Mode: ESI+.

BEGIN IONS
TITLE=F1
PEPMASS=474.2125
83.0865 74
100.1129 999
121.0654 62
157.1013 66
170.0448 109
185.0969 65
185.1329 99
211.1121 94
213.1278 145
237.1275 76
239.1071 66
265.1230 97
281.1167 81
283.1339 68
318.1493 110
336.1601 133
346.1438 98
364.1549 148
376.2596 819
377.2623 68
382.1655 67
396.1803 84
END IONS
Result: Best ion formula, uncertain: C25H32NO8+. (p = 0.59). Retention time: 10.8 min.
Assigned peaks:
  m/z 83.0865 C6H11+
  m/z 100.1129 C6H14N+
  m/z 121.0654 C8H9O+
  m/z 157.1013 C12H13+
  m/z 170.0448 C7H8NO4+
  m/z 185.0969 C13H13O+
  m/z 185.1329 C14H17+
  m/z 211.1121 C15H15O+
  m/z 213.1278 C15H17O+
  m/z 237.1275 C17H17O+
  m/z 239.1071 C16H15O2+
  m/z 265.1230 C18H17O2+
  m/z 283.1339 C18H19O3+
  m/z 336.1601 C21H22NO3+
  m/z 346.1438 C22H20NO3+
  m/z 364.1549 C22H22NO4+
  m/z 382.1655 C22H24NO5+ (loss of C3H8O3)
  m/z 396.1803 C23H26NO5+ (loss of C2H6O3)

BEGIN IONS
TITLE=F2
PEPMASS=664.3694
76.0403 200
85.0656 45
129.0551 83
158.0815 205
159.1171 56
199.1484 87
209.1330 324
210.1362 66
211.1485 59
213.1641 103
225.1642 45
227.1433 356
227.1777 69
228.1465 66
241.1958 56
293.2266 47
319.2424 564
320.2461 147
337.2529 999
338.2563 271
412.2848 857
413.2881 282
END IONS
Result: Small ions: 159.1171 C12H15+, 158.0815 C7H12NO3+, 129.0551 C6H9O3+. Retention time: 10.8 min.

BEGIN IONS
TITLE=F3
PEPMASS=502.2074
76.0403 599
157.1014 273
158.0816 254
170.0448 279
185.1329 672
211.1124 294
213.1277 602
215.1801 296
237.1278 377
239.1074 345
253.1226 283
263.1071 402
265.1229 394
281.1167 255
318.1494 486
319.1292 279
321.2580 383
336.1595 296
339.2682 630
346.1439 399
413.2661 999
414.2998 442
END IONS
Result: Ion C26H32NO9+, likely [M+H]+ of C26H31NO9; structure open. (p = 0.80). Retention time: 10.9 min.
Assigned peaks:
  m/z 76.0403 C2H6NO2+
  m/z 157.1014 C12H13+
  m/z 158.0816 C7H12NO3+
  m/z 170.0448 C7H8NO4+
  m/z 185.1329 C14H17+
  m/z 211.1124 C15H15O+
  m/z 213.1277 C15H17O+
  m/z 215.1801 C16H23+
  m/z 237.1278 C17H17O+
  m/z 239.1074 C16H15O2+
  m/z 253.1226 C17H17O2+
  m/z 263.1071 C18H15O2+
  m/z 265.1229 C18H17O2+
  m/z 318.1494 C21H20NO2+
  m/z 336.1595 C21H22NO3+

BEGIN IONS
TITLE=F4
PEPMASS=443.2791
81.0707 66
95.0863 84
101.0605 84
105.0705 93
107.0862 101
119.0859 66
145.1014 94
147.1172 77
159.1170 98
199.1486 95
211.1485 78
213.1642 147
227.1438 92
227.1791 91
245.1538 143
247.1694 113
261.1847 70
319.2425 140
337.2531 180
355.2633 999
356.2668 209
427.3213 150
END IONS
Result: Best ion formula, uncertain: C27H39O5+. (p = 0.54). Retention time: 10.8 min.
Ranked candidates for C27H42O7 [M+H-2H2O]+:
  CC(=O)C(=O)OC1CCC2(C)C(C1)CC(O)C1C2CC(O)C2(C)C(C(C)CCC(=O)O)CCC12: 0.23
  COC(=O)CCC(C)C1CCC2C3C(OC=O)CC4CC(O)CCC4(C)C3CC(OC=O)C12C: 0.04
  not listed: 0.73
Assigned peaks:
  m/z 81.0707 C6H9+
  m/z 95.0863 C7H11+
  m/z 101.0605 C5H9O2+
  m/z 105.0705 C8H9+
  m/z 107.0862 C8H11+
  m/z 119.0859 C9H11+
  m/z 145.1014 C11H13+
  m/z 147.1172 C11H15+
  m/z 159.1170 C12H15+
  m/z 199.1486 C15H19+
  m/z 211.1485 C16H19+
  m/z 213.1642 C16H21+
  m/z 227.1438 C16H19O+
  m/z 245.1538 C16H21O2+
  m/z 247.1694 C16H23O2+
  m/z 261.1847 C17H25O2+
  m/z 319.2425 C24H31+
  m/z 337.2531 C24H33O+
  m/z 355.2633 C24H35O2+ (loss of C3H4O3)

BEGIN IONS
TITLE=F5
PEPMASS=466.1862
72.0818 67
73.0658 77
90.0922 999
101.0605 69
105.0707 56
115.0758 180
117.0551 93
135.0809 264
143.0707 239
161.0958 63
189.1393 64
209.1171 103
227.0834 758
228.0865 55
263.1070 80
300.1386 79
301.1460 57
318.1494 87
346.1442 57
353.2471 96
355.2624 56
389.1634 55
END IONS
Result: Best ion formula, uncertain: C26H28NO7+. (p = 0.61). Retention time: 10.8 min.
Assigned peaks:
  m/z 72.0818 C4H10N+
  m/z 73.0658 C4H9O+
  m/z 90.0922 C4H12NO+
  m/z 101.0605 C5H9O2+
  m/z 105.0707 C8H9+
  m/z 115.0758 C6H11O2+
  m/z 117.0551 C5H9O3+
  m/z 135.0809 C9H11O+
  m/z 161.0958 C11H13O+
  m/z 209.1171 C12H17O3+
  m/z 263.1070 C18H15O2+
  m/z 300.1386 C21H18NO+
  m/z 318.1494 C21H20NO2+
  m/z 346.1442 C22H20NO3+

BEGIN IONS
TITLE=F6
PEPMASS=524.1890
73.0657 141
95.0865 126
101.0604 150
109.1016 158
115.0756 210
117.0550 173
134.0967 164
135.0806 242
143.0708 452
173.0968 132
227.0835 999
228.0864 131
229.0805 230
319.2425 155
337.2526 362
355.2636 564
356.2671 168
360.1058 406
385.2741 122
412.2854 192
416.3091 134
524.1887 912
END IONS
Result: Best ion formula, uncertain: C26H31NNaO9+. Another ion of the same compound would help confirm this. (p = 0.71). Retention time: 10.8 min.
Assigned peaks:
  m/z 73.0657 C4H9O+
  m/z 95.0865 C7H11+
  m/z 101.0604 C5H9O2+
  m/z 109.1016 C8H13+
  m/z 115.0756 C6H11O2+
  m/z 117.0550 C5H9O3+
  m/z 134.0967 C9H12N+
  m/z 135.0806 C9H11O+
  m/z 173.0968 C12H13O+
  m/z 360.1058 C16H19NNaO7+
  m/z 524.1887 C26H31NNaO9+ precursor

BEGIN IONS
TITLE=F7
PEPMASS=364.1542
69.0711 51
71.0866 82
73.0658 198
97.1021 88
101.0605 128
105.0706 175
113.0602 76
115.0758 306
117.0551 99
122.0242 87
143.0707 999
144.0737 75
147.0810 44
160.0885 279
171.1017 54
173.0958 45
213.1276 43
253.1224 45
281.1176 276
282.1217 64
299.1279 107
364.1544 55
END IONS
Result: Composition C22H22NO4+; not identified further. This scan alone may not settle the call. (p = 0.96). Retention time: 10.8 min.
Assigned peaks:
  m/z 69.0711 C5H9+
  m/z 71.0866 C5H11+
  m/z 73.0658 C4H9O+
  m/z 97.1021 C7H13+
  m/z 101.0605 C5H9O2+
  m/z 105.0706 C8H9+
  m/z 113.0602 C6H9O2+
  m/z 115.0758 C6H11O2+
  m/z 117.0551 C5H9O3+
  m/z 122.0242 C6H4NO2+
  m/z 147.0810 C10H11O+
  m/z 160.0885 C11H12O+•
  m/z 171.1017 C9H15O3+
  m/z 173.0958 C12H13O+
  m/z 213.1276 C15H17O+
  m/z 253.1224 C17H17O2+
  m/z 281.1176 C18H17O3+ (loss of C4H5NO)
  m/z 299.1279 C18H19O4+ (loss of C4H3N)
  m/z 364.1544 C22H22NO4+ precursor

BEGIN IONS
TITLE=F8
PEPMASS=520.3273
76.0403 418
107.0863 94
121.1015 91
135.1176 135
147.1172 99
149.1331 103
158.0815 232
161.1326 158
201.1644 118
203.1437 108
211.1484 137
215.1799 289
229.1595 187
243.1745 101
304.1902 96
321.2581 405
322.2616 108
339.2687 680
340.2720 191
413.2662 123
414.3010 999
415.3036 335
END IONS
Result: Ion C29H46NO7+, likely [M+H]+ of C29H45NO7; structure open. (p = 0.81). Retention time: 10.9 min.
Ranked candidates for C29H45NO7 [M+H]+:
  CC(=O)C(=O)OC1CCC2(C)C(CCC3C2CC(O)C2(C)C(C(C)CCC(=O)NCC(=O)O)CCC32)C1 (in silico): 0.10
  not listed: 0.90
Assigned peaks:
  m/z 76.0403 C2H6NO2+
  m/z 107.0863 C8H11+
  m/z 121.1015 C9H13+
  m/z 135.1176 C10H15+
  m/z 147.1172 C11H15+
  m/z 149.1331 C11H17+
  m/z 158.0815 C7H12NO3+
  m/z 161.1326 C12H17+
  m/z 201.1644 C15H21+
  m/z 203.1437 C14H19O+
  m/z 211.1484 C16H19+
  m/z 215.1799 C16H23+
  m/z 229.1595 C16H21O+
  m/z 243.1745 C17H23O+
  m/z 321.2581 C24H33+
  m/z 339.2687 C24H35O+
  m/z 414.3010 C26H40NO3+

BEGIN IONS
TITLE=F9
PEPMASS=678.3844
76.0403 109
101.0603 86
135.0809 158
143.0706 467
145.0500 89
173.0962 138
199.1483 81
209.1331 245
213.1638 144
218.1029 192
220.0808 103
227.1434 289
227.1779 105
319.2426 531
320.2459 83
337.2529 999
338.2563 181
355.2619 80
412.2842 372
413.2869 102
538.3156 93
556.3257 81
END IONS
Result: Best ion formula, uncertain: C36H56NO11+. (p = 0.82). Retention time: 10.7 min.
Assigned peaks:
  m/z 76.0403 C2H6NO2+
  m/z 101.0603 C5H9O2+
  m/z 135.0809 C9H11O+
  m/z 145.0500 C6H9O4+
  m/z 173.0962 C12H13O+
  m/z 199.1483 C15H19+
  m/z 209.1331 C16H17+
  m/z 213.1638 C16H21+
  m/z 218.1029 C9H16NO5+
  m/z 227.1434 C16H19O+
  m/z 319.2426 C24H31+
  m/z 337.2529 C24H33O+

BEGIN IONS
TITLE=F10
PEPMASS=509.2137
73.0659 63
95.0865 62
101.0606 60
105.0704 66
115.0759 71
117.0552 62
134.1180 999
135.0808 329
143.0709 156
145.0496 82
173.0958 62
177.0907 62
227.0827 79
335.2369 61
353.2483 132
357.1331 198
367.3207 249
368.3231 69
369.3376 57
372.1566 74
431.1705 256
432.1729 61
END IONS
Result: Small ions: 135.0808 C9H11O+, 134.1180 C6H16NO2+, 117.0552 C5H9O3+, 115.0759 C6H11O2+, 105.0704 C8H9+, 101.0606 C5H9O2+, 95.0865 C7H11+. Retention time: 10.9 min.

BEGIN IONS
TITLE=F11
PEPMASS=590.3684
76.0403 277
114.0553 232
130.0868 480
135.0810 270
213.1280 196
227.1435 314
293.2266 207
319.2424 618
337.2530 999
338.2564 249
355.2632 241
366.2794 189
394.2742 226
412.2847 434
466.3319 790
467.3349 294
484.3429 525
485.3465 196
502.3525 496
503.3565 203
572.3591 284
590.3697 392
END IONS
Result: Ion C33H52NO8+, likely [M+H]+ of C33H51NO8; structure open. Likely class: Steroids and steroid derivatives. (p = 0.87). Retention time: 10.8 min.
Ranked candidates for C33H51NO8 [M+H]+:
  CC(CCC(=O)NCC(=O)O)C1CCC2C3C(=O)CC4CC(OC(=O)CCCCCC(=O)O)CCC4(C)C3CCC12C (in silico): 0.10
  not listed: 0.90
Assigned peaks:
  m/z 76.0403 C2H6NO2+
  m/z 114.0553 C5H8NO2+
  m/z 130.0868 C6H12NO2+
  m/z 135.0810 C9H11O+
  m/z 213.1280 C15H17O+
  m/z 227.1435 C16H19O+
  m/z 293.2266 C22H29+
  m/z 319.2424 C24H31+
  m/z 337.2530 C24H33O+
  m/z 355.2632 C24H35O2+
  m/z 366.2794 C25H36NO+
  m/z 394.2742 C26H36NO2+
  m/z 412.2847 C26H38NO3+
  m/z 466.3319 C30H44NO3+
  m/z 484.3429 C30H46NO4+
  m/z 572.3591 C33H50NO7+ (loss of H2O)
  m/z 590.3697 C33H52NO8+ precursor

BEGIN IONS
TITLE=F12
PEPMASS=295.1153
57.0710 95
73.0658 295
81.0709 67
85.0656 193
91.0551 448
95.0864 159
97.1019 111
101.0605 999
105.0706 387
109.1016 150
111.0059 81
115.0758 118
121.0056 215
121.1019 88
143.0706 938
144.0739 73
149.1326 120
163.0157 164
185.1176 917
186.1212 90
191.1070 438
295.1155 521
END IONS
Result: Ion C13H20NaO6+, likely [M+Na]+ of C13H20O6; structure open. (p = 0.80). Retention time: 10.7 min.
Assigned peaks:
  m/z 57.0710 C4H9+
  m/z 73.0658 C4H9O+
  m/z 81.0709 C6H9+
  m/z 85.0656 C5H9O+
  m/z 91.0551 C7H7+
  m/z 95.0864 C7H11+
  m/z 97.1019 C7H13+
  m/z 101.0605 C5H9O2+
  m/z 105.0706 C8H9+
  m/z 109.1016 C8H13+
  m/z 111.0059 C3H4NaO3+
  m/z 115.0758 C6H11O2+
  m/z 121.1019 C9H13+
  m/z 149.1326 C11H17+
  m/z 185.1176 C10H17O3+
  m/z 191.1070 C12H15O2+
  m/z 295.1155 C13H20NaO6+ precursor

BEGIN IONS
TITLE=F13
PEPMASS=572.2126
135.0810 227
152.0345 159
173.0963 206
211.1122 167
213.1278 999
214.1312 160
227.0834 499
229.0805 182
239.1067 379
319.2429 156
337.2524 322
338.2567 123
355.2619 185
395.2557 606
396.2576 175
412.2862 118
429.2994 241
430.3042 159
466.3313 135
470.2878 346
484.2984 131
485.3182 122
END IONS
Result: Small ions: 135.0810 C9H11O+. Retention time: 10.8 min.

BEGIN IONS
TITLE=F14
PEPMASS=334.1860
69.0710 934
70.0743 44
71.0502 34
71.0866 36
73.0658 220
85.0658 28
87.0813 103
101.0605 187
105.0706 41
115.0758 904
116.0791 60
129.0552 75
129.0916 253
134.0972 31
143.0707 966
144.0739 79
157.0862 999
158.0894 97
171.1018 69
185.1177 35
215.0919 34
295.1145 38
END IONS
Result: Ion C15H28NO7+, likely [M+NH4]+ of C15H24O7; structure open. (p = 0.87). Retention time: 10.8 min.
Assigned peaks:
  m/z 69.0710 C5H9+
  m/z 73.0658 C4H9O+
  m/z 87.0813 C5H11O+
  m/z 101.0605 C5H9O2+
  m/z 105.0706 C8H9+
  m/z 115.0758 C6H11O2+
  m/z 129.0552 C6H9O3+
  m/z 129.0916 C7H13O2+
  m/z 157.0862 C8H13O3+
  m/z 171.1018 C9H15O3+

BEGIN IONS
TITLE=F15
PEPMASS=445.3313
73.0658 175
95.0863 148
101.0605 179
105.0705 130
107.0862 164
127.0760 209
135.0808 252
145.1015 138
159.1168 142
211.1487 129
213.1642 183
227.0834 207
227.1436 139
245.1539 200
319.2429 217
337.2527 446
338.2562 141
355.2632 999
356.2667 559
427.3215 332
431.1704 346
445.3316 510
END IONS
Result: Best ion formula, uncertain: C28H45O4+. Likely class: Steroids and steroid derivatives. (p = 0.89). Retention time: 10.8 min.
Ranked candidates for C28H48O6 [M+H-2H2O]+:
  CCC(O)COC(=O)CCC(C)C1CCC2C3C(O)CC4CC(O)CCC4(C)C3CC(O)C12C: 0.07
  CC(O)C(C)OC(=O)CCC(C)C1CCC2C3C(O)CC4CC(O)CCC4(C)C3CC(O)C12C: 0.07
  CCC(CO)OC(=O)CCC(C)C1CCC2C3C(O)CC4CC(O)CCC4(C)C3CC(O)C12C: 0.05
  not listed: 0.81
Assigned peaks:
  m/z 73.0658 C4H9O+
  m/z 95.0863 C7H11+
  m/z 101.0605 C5H9O2+
  m/z 105.0705 C8H9+
  m/z 107.0862 C8H11+
  m/z 127.0760 C7H11O2+
  m/z 135.0808 C9H11O+
  m/z 145.1015 C11H13+
  m/z 159.1168 C12H15+
  m/z 211.1487 C16H19+
  m/z 213.1642 C16H21+
  m/z 227.1436 C16H19O+
  m/z 245.1539 C16H21O2+
  m/z 355.2632 C24H35O2+ (loss of C4H10O2)
  m/z 427.3215 C28H43O3+ (loss of H2O)
  m/z 445.3316 C28H45O4+ precursor

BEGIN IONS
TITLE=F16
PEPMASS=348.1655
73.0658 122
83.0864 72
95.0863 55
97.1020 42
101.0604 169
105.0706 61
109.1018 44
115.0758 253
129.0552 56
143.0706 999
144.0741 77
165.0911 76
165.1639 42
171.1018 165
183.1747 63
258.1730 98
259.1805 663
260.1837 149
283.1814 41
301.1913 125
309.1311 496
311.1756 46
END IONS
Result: Ion C15H26NO8+, likely [M+NH4]+ of C15H22O8; structure open. (p = 0.75). Retention time: 10.7 min.
Assigned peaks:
  m/z 73.0658 C4H9O+
  m/z 83.0864 C6H11+
  m/z 95.0863 C7H11+
  m/z 97.1020 C7H13+
  m/z 101.0604 C5H9O2+
  m/z 105.0706 C8H9+
  m/z 109.1018 C8H13+
  m/z 115.0758 C6H11O2+
  m/z 129.0552 C6H9O3+
  m/z 165.0911 C10H13O2+
  m/z 165.1639 C12H21+
  m/z 171.1018 C9H15O3+
  m/z 183.1747 C12H23O+

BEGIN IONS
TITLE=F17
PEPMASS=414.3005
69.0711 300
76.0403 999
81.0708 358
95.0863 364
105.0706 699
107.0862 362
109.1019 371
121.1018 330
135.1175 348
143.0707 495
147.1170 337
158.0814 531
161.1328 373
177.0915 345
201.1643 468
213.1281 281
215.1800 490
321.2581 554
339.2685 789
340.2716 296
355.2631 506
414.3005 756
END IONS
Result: [M+H-2H2O]+ of C26H43NO5; probably Glycoursodeoxycholic acid, CC(CCC(=O)NCC(=O)O)C1CCC2C3C(O)CC4CC(O)CCC4(C)C3CCC12C or a near isomer. Likely class: Steroids and steroid derivatives. (p = 0.86). Retention time: 10.9 min.
Ranked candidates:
  Glycoursodeoxycholic acid, CC(CCC(=O)NCC(=O)O)C1CCC2C3C(O)CC4CC(O)CCC4(C)C3CCC12C as [M+H-2H2O]+: 0.16
  glycodeoxycholic acid, CC(CCC(=O)NCC(=O)O)C1CCC2C3CCC4CC(O)CCC4(C)C3CC(O)C12C as [M+H-2H2O]+: 0.10
  CC(CCC(=O)NCC(=O)O)C1CCC2C3CC=C4CC(O)CCC4(C)C3CCC12C as [M+H-H2O]+: 0.07
  Glycohyodeoxycholic acid, CC(CCC(=O)NCC(=O)O)C1CCC2C3CC(O)C4CC(O)CCC4(C)C3CCC12C as [M+H-2H2O]+: 0.04
  CC(CCC(=O)OC(=O)CN)C1CCC2C3C(O)CC4CC(O)CCC4(C)C3CCC12C as [M+H-2H2O]+: 0.03
  not listed: 0.60
Assigned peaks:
  m/z 69.0711 C5H9+
  m/z 76.0403 C2H6NO2+
  m/z 81.0708 C6H9+
  m/z 95.0863 C7H11+
  m/z 105.0706 C8H9+
  m/z 107.0862 C8H11+
  m/z 109.1019 C8H13+
  m/z 121.1018 C9H13+
  m/z 135.1175 C10H15+
  m/z 147.1170 C11H15+
  m/z 158.0814 C7H12NO3+
  m/z 161.1328 C12H17+
  m/z 177.0915 C11H13O2+
  m/z 201.1643 C15H21+
  m/z 213.1281 C15H17O+
  m/z 215.1800 C16H23+
  m/z 321.2581 C24H33+ (loss of C2H7NO3)
  m/z 339.2685 C24H35O+ (loss of C2H5NO2)
  m/z 355.2631 C24H35O2+ (loss of C2H5NO)
  m/z 414.3005 C26H40NO3+ precursor

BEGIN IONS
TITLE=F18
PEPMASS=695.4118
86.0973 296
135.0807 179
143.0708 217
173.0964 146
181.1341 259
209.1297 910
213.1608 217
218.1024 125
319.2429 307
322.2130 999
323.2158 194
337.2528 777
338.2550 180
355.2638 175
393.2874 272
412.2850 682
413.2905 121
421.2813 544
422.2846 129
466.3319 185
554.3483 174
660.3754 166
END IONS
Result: Best ion formula, uncertain: C36H59N2O11+. Another ion of the same compound would help confirm this. (p = 0.77). Retention time: 10.9 min.
Assigned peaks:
  m/z 86.0973 C5H12N+
  m/z 135.0807 C9H11O+
  m/z 173.0964 C12H13O+
  m/z 181.1341 C10H17N2O+
  m/z 209.1297 C11H17N2O2+
  m/z 213.1608 C11H21N2O2+
  m/z 218.1024 C9H16NO5+
  m/z 319.2429 C24H31+
  m/z 337.2528 C24H33O+
  m/z 355.2638 C24H35O2+
  m/z 393.2874 C20H41O7+
  m/z 412.2850 C26H38NO3+
  m/z 421.2813 C21H41O8+
  m/z 466.3319 C30H44NO3+
  m/z 554.3483 C33H48NO6+
  m/z 660.3754 C36H54NO10+ (loss of H2O + NH3)

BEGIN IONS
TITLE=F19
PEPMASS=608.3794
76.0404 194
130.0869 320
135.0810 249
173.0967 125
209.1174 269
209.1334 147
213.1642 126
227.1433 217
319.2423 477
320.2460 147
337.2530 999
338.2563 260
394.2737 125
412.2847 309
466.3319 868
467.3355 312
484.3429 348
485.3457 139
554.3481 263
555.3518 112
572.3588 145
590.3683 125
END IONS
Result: Ion C33H54NO9+, likely [M+H]+ of C33H53NO9; structure open. (p = 0.81). Retention time: 10.8 min.
Assigned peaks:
  m/z 76.0404 C2H6NO2+
  m/z 130.0869 C6H12NO2+
  m/z 135.0810 C9H11O+
  m/z 173.0967 C12H13O+
  m/z 209.1174 C12H17O3+
  m/z 209.1334 C16H17+
  m/z 213.1642 C16H21+
  m/z 227.1433 C16H19O+
  m/z 319.2423 C24H31+
  m/z 337.2530 C24H33O+
  m/z 394.2737 C23H38O5+•
  m/z 412.2847 C26H38NO3+
  m/z 466.3319 C30H44NO3+
  m/z 484.3429 C30H46NO4+
  m/z 554.3481 C33H48NO6+ (loss of 3 H2O)
  m/z 572.3588 C33H50NO7+ (loss of 2 H2O)
  m/z 590.3683 C33H52NO8+ (loss of H2O)

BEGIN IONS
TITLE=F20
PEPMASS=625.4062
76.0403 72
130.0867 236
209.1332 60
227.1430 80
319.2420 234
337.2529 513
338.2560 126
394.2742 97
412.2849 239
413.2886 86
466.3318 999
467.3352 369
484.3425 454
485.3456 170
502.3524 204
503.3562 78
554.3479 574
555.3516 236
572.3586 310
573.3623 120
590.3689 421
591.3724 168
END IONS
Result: Ion C33H57N2O9+, likely [M+NH4]+ of C33H53NO9; structure open. (p = 0.74). Retention time: 10.8 min.
Assigned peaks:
  m/z 76.0403 C2H6NO2+
  m/z 130.0867 C6H12NO2+
  m/z 209.1332 C16H17+
  m/z 227.1430 C16H19O+
  m/z 319.2420 C24H31+
  m/z 337.2529 C24H33O+
  m/z 412.2849 C23H40O6+•
  m/z 466.3318 C30H44NO3+
  m/z 484.3425 C30H46NO4+
  m/z 554.3479 C33H48NO6+ (loss of H9NO3)
  m/z 572.3586 C33H50NO7+ (loss of 2 H2O + NH3)
  m/z 590.3689 C33H52NO8+ (loss of H2O + NH3)

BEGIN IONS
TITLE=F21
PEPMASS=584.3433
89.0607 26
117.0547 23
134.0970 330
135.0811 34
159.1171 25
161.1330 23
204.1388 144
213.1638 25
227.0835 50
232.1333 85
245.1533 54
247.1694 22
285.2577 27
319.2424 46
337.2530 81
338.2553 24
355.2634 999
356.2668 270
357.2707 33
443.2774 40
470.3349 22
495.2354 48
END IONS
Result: Best ion formula, uncertain: C30H50NO10+. (p = 0.50). Retention time: 10.8 min.
Assigned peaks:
  m/z 204.1388 C13H18NO+
  m/z 232.1333 C14H18NO2+
  m/z 319.2424 C24H31+
  m/z 355.2634 C24H35O2+

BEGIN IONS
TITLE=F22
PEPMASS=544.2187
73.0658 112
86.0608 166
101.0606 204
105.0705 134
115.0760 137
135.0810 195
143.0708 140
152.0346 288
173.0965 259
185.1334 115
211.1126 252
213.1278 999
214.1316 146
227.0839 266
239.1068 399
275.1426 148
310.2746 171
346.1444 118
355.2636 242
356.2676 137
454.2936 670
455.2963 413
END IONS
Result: Ion C28H34NO10+, likely [M+H]+ of C28H33NO10; structure open. This scan alone may not settle the call. (p = 0.90). Retention time: 10.9 min.
Assigned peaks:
  m/z 73.0658 C4H9O+
  m/z 86.0608 C4H8NO+
  m/z 101.0606 C5H9O2+
  m/z 105.0705 C8H9+
  m/z 115.0760 C6H11O2+
  m/z 135.0810 C9H11O+
  m/z 152.0346 C7H6NO3+
  m/z 173.0965 C12H13O+
  m/z 185.1334 C14H17+
  m/z 211.1126 C15H15O+
  m/z 213.1278 C15H17O+
  m/z 239.1068 C16H15O2+
  m/z 346.1444 C22H20NO3+

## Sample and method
Organism or sample type: Fusarium fujikuroi
Mass spectrometer: Q Exactive
Study design: Fusarium fujikuroi was grown in high- or low-nitrogen ICI medium, with or without conditioned medium from Ralstonia solanacearum GMI1000 or its ralsolamycin-deficient ΔrmyA mutant. The study asks how the bacterial lipopeptide ralsolamycin changes fungal secondary metabolite production.
This injection: treatment: conditioned medium of R. solanacearum GMI1000 (ralsolamycin producer); material: culture extract; medium: high-nitrogen ICI medium (60 mM NH4NO3)
Data set: Fusarium
